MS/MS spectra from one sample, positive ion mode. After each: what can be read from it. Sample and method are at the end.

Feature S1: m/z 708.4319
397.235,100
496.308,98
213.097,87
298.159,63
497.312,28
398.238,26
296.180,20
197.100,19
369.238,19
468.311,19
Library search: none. Formula candidates: C38H62NO11+ (93% of fragment height). Retention 173 s.

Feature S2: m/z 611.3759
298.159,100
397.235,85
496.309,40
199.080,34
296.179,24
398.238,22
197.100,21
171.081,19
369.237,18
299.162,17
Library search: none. No confident formula. Retention 174 s.

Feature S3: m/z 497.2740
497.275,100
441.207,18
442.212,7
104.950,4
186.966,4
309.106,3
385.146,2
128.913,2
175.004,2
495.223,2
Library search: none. No confident formula. Neutral losses: C4H8 to 441.207. Retention 332 s.

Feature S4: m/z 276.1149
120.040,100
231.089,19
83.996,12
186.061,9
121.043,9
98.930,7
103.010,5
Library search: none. No confident formula. Retention 87 s.

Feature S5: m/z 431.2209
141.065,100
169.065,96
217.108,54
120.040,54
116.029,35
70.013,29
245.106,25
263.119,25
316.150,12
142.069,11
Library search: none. No confident formula. Retention 169 s.

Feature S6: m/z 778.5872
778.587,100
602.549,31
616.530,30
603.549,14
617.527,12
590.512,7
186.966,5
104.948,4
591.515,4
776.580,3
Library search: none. No confident formula. Neutral losses: C6H10O5 to 616.530, C6H8O6 to 602.549. Retention 462 s.

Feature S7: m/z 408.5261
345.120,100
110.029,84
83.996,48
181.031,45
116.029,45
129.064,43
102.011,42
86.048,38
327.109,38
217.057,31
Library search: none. No confident formula. Retention 164 s.

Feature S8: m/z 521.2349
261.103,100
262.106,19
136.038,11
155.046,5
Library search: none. Formula candidates: C22H37N2O12+ (86% of fragment height). Retention 115 s.

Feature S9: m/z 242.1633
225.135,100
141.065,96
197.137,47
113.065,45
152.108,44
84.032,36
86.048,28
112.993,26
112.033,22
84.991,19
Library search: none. No confident formula. Neutral losses: NH3 to 225.135. Retention 45 s.

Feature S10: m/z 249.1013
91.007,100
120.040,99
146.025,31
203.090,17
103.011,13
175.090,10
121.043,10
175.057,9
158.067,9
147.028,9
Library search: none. Formula candidates: C8H17N4O3S+ (71% of fragment height). If right, neutral C8H16N4O3S, [M+H]+. Retention 112 s.

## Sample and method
Organism or sample type: Xenorhabdus hominickii
MS platform: impact HD
Preparation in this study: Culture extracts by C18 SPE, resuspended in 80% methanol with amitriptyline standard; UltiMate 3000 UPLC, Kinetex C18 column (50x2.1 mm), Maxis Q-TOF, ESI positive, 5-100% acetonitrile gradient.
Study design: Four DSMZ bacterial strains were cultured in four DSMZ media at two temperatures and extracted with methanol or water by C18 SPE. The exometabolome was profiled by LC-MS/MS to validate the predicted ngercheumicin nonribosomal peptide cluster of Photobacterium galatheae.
Sample metadata: strain: DSM 17903; medium: DSMZ medium 1; setting: growth temperature 30 C; extract: methanol
Dataset: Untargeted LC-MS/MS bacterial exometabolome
